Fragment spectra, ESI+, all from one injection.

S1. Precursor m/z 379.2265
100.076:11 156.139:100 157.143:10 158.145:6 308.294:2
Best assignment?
Fragments with one fitting formula: 156.139 C9H18NO+, 100.076 C5H10NO+. No confident formula. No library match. Elutes at 540 s.

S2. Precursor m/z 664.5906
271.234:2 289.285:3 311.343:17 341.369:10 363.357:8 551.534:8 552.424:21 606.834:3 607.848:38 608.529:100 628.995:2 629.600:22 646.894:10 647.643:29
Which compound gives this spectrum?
Likely inorganic or metal-containing ion. Elutes at 1438 s.

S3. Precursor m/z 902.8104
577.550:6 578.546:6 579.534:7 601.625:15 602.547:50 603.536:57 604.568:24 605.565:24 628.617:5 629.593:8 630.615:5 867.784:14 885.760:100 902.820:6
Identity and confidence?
Ion formula probably C57H106NO6+. The selected precursor is its M+2 isotope peak. Elutes at 1675 s.

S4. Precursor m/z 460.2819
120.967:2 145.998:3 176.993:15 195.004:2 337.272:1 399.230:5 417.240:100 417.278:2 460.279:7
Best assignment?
A weak lead: LPE O-16:1, C21H44NO6P, [M+Na]+. Elutes at 515 s.

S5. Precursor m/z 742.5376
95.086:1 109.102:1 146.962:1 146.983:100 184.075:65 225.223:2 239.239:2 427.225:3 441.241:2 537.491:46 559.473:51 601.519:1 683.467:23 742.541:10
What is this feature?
Probably PC 31:0, C39H78NO8P, as [M+Na]+. Elutes at 1169 s.

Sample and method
Sample origin: Homo sapiens
Mass spectrometer: LTQ Orbitrap Velos
Study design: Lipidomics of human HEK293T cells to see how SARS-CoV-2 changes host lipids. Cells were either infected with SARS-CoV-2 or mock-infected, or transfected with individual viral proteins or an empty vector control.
Time: 48 h
Treatment: viral protein orf6 plasmid
Strain: HEK293T
Material: cells
Dataset: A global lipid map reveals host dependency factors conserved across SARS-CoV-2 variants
